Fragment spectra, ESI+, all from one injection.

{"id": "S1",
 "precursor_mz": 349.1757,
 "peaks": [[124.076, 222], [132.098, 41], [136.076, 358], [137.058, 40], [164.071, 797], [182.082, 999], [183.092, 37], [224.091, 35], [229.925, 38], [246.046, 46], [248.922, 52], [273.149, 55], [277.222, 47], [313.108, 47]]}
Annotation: Likely formula C18H24N2O5 ([M+H]+, ion C18H25N2O5+). A better scan would help confirm this. Confidence 0.73. RT 3.4 min.
Peak assignments: 124.076 = C7H10NO+ | 136.076 = C8H10NO+ | 164.071 = C9H10NO2+ | 182.082 = C9H12NO3+ | 273.149 = C17H21O3+ loss of CH4N2O2

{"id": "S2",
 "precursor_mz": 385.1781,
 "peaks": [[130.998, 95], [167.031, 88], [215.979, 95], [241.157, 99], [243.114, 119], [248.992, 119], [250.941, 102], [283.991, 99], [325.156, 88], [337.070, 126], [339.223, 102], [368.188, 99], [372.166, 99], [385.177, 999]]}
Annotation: Best ion formula, uncertain: C21H25N2O5+. A better scan would help confirm this. RT 3.4 min.

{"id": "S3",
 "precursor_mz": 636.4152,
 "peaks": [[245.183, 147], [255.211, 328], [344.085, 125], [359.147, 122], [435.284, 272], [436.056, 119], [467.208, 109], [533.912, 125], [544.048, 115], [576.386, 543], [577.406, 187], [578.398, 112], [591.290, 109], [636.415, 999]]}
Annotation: Best ion formula, uncertain: C35H58NO9+. A better scan would help confirm this. RT 3.4 min.

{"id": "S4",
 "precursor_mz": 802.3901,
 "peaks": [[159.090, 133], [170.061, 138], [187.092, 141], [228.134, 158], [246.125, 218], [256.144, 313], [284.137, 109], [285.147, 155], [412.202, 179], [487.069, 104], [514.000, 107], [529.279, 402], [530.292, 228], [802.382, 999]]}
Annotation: Likely formula C40H51N9O9 ([M+H]+, ion C40H52N9O9+). Likely class: Carboxylic acids and derivatives. A better scan would help confirm this. Confidence 0.91. RT 3.5 min.
Peak assignments: 170.061 = C11H8NO+ | 228.134 = C10H18N3O3+ | 246.125 = C13H16N3O2+ | 256.144 = C15H18N3O+ | 802.382 = precursor

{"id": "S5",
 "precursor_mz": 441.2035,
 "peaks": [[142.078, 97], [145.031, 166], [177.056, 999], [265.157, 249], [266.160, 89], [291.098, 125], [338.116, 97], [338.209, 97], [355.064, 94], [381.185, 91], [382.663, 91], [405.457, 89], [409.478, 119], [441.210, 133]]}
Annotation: Likely Diferuloyl putrescine, COc1cc(C=CC(=O)NCCCCNC(=O)C=Cc2ccc(O)c(OC)c2)ccc1O or a close isomer (C24H28N2O6, [M+H]+). Confidence 0.74. RT 3.5 min.
Peak assignments: 177.056 = C10H9O3+ | 265.157 = C19H21O+ | 291.098 = C14H15N2O5+
Candidates for C24H28N2O6 [M+H]+, with the chance of each: 0.30 Diferuloyl putrescine, COc1cc(C=CC(=O)NCCCCNC(=O)C=Cc2ccc(O)c(OC)c2)ccc1O | 0.07 COc1ccc(C=CC(=O)NCCCCNC(=O)C=Cc2ccc(OC)c(O)c2)cc1O | 0.63 none of these

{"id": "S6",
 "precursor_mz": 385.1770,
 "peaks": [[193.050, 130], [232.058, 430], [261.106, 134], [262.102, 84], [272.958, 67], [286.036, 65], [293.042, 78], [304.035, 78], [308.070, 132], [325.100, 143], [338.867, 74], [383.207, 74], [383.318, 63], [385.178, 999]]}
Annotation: Best ion formula, uncertain: C21H25N2O5+. A better scan would help confirm this. RT 3.5 min.

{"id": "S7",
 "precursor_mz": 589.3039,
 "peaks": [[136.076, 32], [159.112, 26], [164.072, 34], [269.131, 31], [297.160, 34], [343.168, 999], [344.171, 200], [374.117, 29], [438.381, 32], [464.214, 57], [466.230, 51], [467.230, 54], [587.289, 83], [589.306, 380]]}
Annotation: Tentatively C=CC1=C(C)C(CC2=NC(=Cc3[nH]c(CC4NC(=O)C(C)=C4CC)c(C)c3CCC(=O)O)C(CCC(=O)O)=C2C)NC1=O (C33H40N4O6, [M+H]+). Likely class: Tetrapyrroles and derivatives. Confidence 0.55. RT 3.6 min.
Candidates for C33H40N4O6 [M+H]+, with the chance of each: 0.55 C=CC1=C(C)C(CC2=NC(=Cc3[nH]c(CC4NC(=O)C(C)=C4CC)c(C)c3CCC(=O)O)C(CCC(=O)O)=C2C)NC1=O | 0.45 none of these

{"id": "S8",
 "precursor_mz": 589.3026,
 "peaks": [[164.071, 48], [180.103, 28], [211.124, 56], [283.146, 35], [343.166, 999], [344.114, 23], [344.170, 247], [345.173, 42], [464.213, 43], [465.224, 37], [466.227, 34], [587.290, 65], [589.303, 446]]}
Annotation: Tentatively C=CC1=C(C)C(CC2=NC(=Cc3[nH]c(CC4NC(=O)C(C)=C4CC)c(C)c3CCC(=O)O)C(CCC(=O)O)=C2C)NC1=O (C33H40N4O6, [M+H]+). Likely class: Tetrapyrroles and derivatives. Confidence 0.59. RT 3.6 min.
Peak assignments: 164.071 = C9H10NO2+ | 211.124 = C14H15N2+ | 343.166 = C19H23N2O4+ | 589.303 = precursor
Candidates for C33H40N4O6 [M+H]+, with the chance of each: 0.59 C=CC1=C(C)C(CC2=NC(=Cc3[nH]c(CC4NC(=O)C(C)=C4CC)c(C)c3CCC(=O)O)C(CCC(=O)O)=C2C)NC1=O | 0.41 none of these

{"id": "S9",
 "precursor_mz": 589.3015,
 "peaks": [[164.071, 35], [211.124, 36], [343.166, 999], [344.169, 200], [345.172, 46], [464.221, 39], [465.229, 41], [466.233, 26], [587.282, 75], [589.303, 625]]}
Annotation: Tentatively C=CC1=C(C)C(CC2=NC(=Cc3[nH]c(CC4NC(=O)C(C)=C4CC)c(C)c3CCC(=O)O)C(CCC(=O)O)=C2C)NC1=O (C33H40N4O6, [M+H]+). Likely class: Tetrapyrroles and derivatives. Confidence 0.59. RT 3.6 min.
Peak assignments: 343.166 = C19H23N2O4+ | 465.229 = C28H33O6+ | 589.303 = precursor
Candidates for C33H40N4O6 [M+H]+, with the chance of each: 0.59 C=CC1=C(C)C(CC2=NC(=Cc3[nH]c(CC4NC(=O)C(C)=C4CC)c(C)c3CCC(=O)O)C(CCC(=O)O)=C2C)NC1=O | 0.41 none of these

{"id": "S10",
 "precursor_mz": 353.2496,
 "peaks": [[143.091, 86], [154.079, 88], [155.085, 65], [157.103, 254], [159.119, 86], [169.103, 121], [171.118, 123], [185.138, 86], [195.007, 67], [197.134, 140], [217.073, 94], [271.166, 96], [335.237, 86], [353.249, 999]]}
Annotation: Best ion formula, uncertain: C24H33O2+. RT 3.6 min.

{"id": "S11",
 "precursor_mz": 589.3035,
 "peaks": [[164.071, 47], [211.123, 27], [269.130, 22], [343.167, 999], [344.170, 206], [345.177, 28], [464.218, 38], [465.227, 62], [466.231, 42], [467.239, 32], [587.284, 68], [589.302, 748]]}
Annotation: Tentatively C=CC1=C(C)C(CC2=NC(=Cc3[nH]c(CC4NC(=O)C(C)=C4CC)c(C)c3CCC(=O)O)C(CCC(=O)O)=C2C)NC1=O (C33H40N4O6, [M+H]+). Likely class: Tetrapyrroles and derivatives. Confidence 0.59. RT 3.6 min.
Peak assignments: 164.071 = C9H10NO2+ | 465.227 = C28H33O6+ | 466.231 = C26H32N3O5+ | 589.302 = precursor
Candidates for C33H40N4O6 [M+H]+, with the chance of each: 0.59 C=CC1=C(C)C(CC2=NC(=Cc3[nH]c(CC4NC(=O)C(C)=C4CC)c(C)c3CCC(=O)O)C(CCC(=O)O)=C2C)NC1=O | 0.41 none of these

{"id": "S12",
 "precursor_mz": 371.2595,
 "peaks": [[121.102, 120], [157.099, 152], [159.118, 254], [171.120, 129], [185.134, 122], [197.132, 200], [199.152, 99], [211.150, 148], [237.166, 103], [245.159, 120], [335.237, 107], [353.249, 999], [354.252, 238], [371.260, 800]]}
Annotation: Likely formula C24H38O5 ([M+H-2H2O]+, ion C24H35O3+). Likely class: Steroids and steroid derivatives. Confidence 0.82. RT 3.6 min.
Peak assignments: 121.102 = C9H13+ | 159.118 = C12H15+ | 197.132 = C15H17+ | 211.150 = C16H19+ | 335.237 = C24H31O+ loss of 2 H2O | 353.249 = C24H33O2+ loss of H2O | 371.260 = precursor

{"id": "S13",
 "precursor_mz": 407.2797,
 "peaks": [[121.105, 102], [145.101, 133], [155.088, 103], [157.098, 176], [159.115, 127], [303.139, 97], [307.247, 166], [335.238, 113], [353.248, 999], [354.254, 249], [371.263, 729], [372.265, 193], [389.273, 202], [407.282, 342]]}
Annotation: Composition C24H39O5+; not identified further. RT 3.6 min.

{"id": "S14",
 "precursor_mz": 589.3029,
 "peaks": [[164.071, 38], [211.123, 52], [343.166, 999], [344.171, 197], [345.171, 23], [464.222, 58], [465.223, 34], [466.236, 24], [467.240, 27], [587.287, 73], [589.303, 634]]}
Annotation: Tentatively C=CC1=C(C)C(CC2=NC(=Cc3[nH]c(CC4NC(=O)C(C)=C4CC)c(C)c3CCC(=O)O)C(CCC(=O)O)=C2C)NC1=O (C33H40N4O6, [M+H]+). Likely class: Tetrapyrroles and derivatives. Confidence 0.59. RT 3.7 min.
Peak assignments: 211.123 = C14H15N2+ | 343.166 = C19H23N2O4+ | 589.303 = precursor
Candidates for C33H40N4O6 [M+H]+, with the chance of each: 0.59 C=CC1=C(C)C(CC2=NC(=Cc3[nH]c(CC4NC(=O)C(C)=C4CC)c(C)c3CCC(=O)O)C(CCC(=O)O)=C2C)NC1=O | 0.41 none of these

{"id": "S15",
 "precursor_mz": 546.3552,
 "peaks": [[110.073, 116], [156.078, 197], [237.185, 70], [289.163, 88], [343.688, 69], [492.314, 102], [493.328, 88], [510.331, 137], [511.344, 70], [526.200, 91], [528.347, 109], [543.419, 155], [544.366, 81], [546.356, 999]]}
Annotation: Best ion formula, uncertain: C30H48N3O6+. RT 3.7 min.

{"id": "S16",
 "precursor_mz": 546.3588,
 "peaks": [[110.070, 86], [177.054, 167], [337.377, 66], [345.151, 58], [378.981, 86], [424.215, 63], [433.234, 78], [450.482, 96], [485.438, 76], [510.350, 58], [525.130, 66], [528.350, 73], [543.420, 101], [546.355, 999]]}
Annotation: Best ion formula, uncertain: C30H48N3O6+. A better scan would help confirm this. RT 3.7 min.

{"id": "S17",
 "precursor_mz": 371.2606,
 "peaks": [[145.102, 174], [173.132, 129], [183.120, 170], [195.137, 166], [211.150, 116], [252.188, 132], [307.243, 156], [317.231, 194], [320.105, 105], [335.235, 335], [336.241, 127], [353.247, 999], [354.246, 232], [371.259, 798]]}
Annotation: Best ion formula, uncertain: C24H35O3+. Confidence 0.80. RT 3.8 min.
Peak assignments: 145.102 = C11H13+ | 173.132 = C13H17+ | 195.137 = C12H19O2+ | 307.243 = C23H31+ loss of CH2O2 + H2O | 335.235 = C24H31O+ loss of 2 H2O | 353.247 = C24H33O2+ loss of H2O | 371.259 = precursor

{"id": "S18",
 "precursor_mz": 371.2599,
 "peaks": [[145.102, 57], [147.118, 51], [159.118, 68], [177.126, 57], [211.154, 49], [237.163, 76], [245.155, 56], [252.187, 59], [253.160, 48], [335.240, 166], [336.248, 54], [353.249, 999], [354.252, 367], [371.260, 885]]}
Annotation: Likely formula C24H38O5 ([M+H-2H2O]+, ion C24H35O3+). Likely class: Steroids and steroid derivatives. Confidence 0.73. RT 3.9 min.
Peak assignments: 145.102 = C11H13+ | 147.118 = C11H15+ | 159.118 = C12H15+ | 237.163 = C18H21+ | 245.155 = C16H21O2+ | 253.160 = C18H21O+ | 335.240 = C24H31O+ loss of 2 H2O | 353.249 = C24H33O2+ loss of H2O | 371.260 = precursor
Candidates for C24H38O5 [M+H-2H2O]+, with the chance of each: 0.12 CC(CCC(=O)O)C1CCC2C3C(=CC(O)C12C)C1(C)CCC(O)CC1CC3O | 0.10 CC(CCC(=O)O)C1CCC2C3C(=O)C(O)C4CC(O)CCC4(C)C3CCC12C | 0.03 CC(CCC(=O)O)C1CCC2C3C(O)C=C4CC(O)CCC4(C)C3C(O)CC12C | 0.75 none of these

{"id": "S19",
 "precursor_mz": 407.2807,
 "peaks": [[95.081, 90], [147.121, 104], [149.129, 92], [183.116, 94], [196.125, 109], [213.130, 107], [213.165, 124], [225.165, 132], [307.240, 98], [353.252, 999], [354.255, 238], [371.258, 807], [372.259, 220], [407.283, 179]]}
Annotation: Composition C24H39O5+; not identified further. RT 3.9 min.

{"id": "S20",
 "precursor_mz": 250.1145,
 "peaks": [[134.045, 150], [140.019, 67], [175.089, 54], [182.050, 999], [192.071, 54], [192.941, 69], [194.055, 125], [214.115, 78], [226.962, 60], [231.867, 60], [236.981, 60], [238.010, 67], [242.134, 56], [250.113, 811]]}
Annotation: Likely formula C11H15N5S ([M+H]+, ion C11H16N5S+). A better scan would help confirm this. Confidence 0.72. RT 3.9 min.
Peak assignments: 182.050 = C6H8N5S+ loss of C5H8 | 250.113 = precursor
Candidates for C11H15N5S [M+H]+, with the chance of each: 0.43 N-(3-methylbut-2-enyl)-2-methylsulfanyl-7H-purin-6-amine, CSc1nc(NCC=C(C)C)c2[nH]cnc2n1 | 0.57 none of these

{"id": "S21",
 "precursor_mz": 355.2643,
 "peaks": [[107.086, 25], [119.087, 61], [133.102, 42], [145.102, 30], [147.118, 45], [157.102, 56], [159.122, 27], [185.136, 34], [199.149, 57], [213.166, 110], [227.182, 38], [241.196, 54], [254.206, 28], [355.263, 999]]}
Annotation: Composition C24H35O2+; not identified further. Possibly formed in the source. RT 3.9 min.

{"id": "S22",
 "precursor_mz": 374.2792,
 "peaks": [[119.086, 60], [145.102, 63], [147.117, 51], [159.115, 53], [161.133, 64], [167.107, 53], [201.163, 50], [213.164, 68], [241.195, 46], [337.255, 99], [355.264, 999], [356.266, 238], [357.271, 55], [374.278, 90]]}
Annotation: Formula candidates: C22H36N3O2+ 0.26. Small ions: 161.133 C12H17+, 147.117 C11H15+, 145.102 C11H13+, 119.086 C9H11+. RT 3.9 min.

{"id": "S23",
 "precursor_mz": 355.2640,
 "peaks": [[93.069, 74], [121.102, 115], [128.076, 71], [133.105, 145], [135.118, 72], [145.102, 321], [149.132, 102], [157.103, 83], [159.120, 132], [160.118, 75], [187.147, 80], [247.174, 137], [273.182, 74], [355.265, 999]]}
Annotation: Composition C24H35O2+; not identified further. RT 4.0 min.

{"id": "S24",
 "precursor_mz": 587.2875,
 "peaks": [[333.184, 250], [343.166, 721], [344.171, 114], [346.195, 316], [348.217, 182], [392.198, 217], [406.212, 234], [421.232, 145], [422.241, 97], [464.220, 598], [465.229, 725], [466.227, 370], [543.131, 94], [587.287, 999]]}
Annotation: Likely formula C33H38N4O6 ([M+H]+, ion C33H39N4O6+). Likely class: Tetrapyrroles and derivatives. Confidence 0.76. RT 4.1 min.
Peak assignments: 333.184 = C23H25O2+ | 343.166 = C19H23N2O4+ | 346.195 = C15H28N3O6+ | 348.217 = C20H30NO4+ | 392.198 = C23H26N3O3+ | 406.212 = C24H28N3O3+ | 421.232 = C22H33N2O6+ | 587.287 = precursor
Candidates for C33H38N4O6 [M+H]+, with the chance of each: 0.32 C=CC1=C(C)C(Cc2[nH]c(C=c3[nH]c(=CC4=NC(=O)C(C)C4=CC)c(C)c3CCC(=O)O)c(CCC(=O)O)c2C)NC1=O | 0.12 Phycourobilin, C=CC1=C(C)C(CC2=NC(=Cc3[nH]c(CC4NC(=O)C(C)=C4C=C)c(C)c3CCC(=O)O)C(CCC(=O)O)=C2C)NC1=O | 0.56 none of these

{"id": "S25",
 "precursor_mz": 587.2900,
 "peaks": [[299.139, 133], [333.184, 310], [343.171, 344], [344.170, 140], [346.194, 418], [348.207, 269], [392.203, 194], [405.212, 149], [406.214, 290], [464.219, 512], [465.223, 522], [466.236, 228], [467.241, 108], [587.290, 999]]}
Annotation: Likely formula C33H38N4O6 ([M+H]+, ion C33H39N4O6+). Likely class: Tetrapyrroles and derivatives. Confidence 0.86. RT 4.1 min.
Peak assignments: 299.139 = C17H19N2O3+ | 333.184 = C23H25O2+ | 343.171 = C24H23O2+ | 346.194 = C22H24N3O+ | 348.207 = C22H26N3O+ | 392.203 = C28H26NO+ | 405.212 = C20H29N4O5+ | 587.290 = precursor
Candidates for C33H38N4O6 [M+H]+, with the chance of each: 0.45 C=CC1=C(C)C(Cc2[nH]c(C=c3[nH]c(=CC4=NC(=O)C(C)C4=CC)c(C)c3CCC(=O)O)c(CCC(=O)O)c2C)NC1=O | 0.55 none of these

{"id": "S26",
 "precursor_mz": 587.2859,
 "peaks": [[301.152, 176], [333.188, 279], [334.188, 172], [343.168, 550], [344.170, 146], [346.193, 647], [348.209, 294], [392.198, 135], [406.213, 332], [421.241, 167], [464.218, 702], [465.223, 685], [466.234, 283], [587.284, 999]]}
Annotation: Likely formula C33H38N4O6 ([M+H]+, ion C33H39N4O6+). Likely class: Tetrapyrroles and derivatives. Confidence 0.88. RT 4.1 min.
Peak assignments: 301.152 = C12H21N4O5+ | 346.193 = C22H24N3O+ | 348.209 = C22H26N3O+ | 406.213 = C24H28N3O3+ | 464.218 = C26H30N3O5+ | 587.284 = precursor
Candidates for C33H38N4O6 [M+H]+, with the chance of each: 0.45 C=CC1=C(C)C(Cc2[nH]c(C=c3[nH]c(=CC4=NC(=O)C(C)C4=CC)c(C)c3CCC(=O)O)c(CCC(=O)O)c2C)NC1=O | 0.55 none of these

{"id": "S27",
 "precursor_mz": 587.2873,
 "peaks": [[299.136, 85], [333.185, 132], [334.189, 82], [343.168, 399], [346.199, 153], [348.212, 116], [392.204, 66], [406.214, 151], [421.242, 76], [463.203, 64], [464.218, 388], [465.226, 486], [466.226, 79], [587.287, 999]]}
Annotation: Likely formula C33H38N4O6 ([M+H]+, ion C33H39N4O6+). Likely class: Tetrapyrroles and derivatives. Confidence 0.87. RT 4.1 min.
Peak assignments: 299.136 = C12H19N4O5+ | 333.185 = C23H25O2+ | 348.212 = C15H30N3O6+ | 392.204 = C21H30NO6+ | 463.203 = C30H27N2O3+ | 464.218 = C26H30N3O5+ | 587.287 = precursor
Candidates for C33H38N4O6 [M+H]+, with the chance of each: 0.45 C=CC1=C(C)C(Cc2[nH]c(C=c3[nH]c(=CC4=NC(=O)C(C)C4=CC)c(C)c3CCC(=O)O)c(CCC(=O)O)c2C)NC1=O | 0.55 none of these

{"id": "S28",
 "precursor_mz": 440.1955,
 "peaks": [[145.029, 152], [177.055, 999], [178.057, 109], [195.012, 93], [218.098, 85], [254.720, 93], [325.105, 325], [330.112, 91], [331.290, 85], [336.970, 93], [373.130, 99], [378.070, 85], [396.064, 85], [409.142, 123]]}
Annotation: Best ion formula, uncertain: C21H30NO9+. A better scan would help confirm this. Confidence 0.73. RT 4.1 min.
Peak assignments: 145.029 = C9H5O2+ | 177.055 = C10H9O3+ | 218.098 = C16H12N+ | 325.105 = C19H17O5+ | 373.130 = C20H21O7+ loss of CH9NO2

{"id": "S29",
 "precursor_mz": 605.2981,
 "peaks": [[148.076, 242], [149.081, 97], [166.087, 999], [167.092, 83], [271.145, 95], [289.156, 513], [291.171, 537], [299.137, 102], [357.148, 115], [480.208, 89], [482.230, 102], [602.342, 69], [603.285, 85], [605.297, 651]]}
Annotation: Likely formula C33H40N4O7 ([M+H]+, ion C33H41N4O7+). Likely class: Tetrapyrroles and derivatives. Confidence 0.82. RT 4.1 min.
Peak assignments: 148.076 = C9H10NO+ | 166.087 = C9H12NO2+ | 271.145 = C16H19N2O2+ | 289.156 = C16H21N2O3+ | 291.171 = C16H23N2O3+ | 357.148 = C24H21O3+ | 605.297 = precursor

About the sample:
Species: Homo sapiens
MS platform: impact
This injection: material: feces; method: C18 reverse phase, ESI positive, Maxis Impact HD; time: day 18; clinical group: healthy; extract: ethanol-water (9:1)
Study: Malawi Legume Study
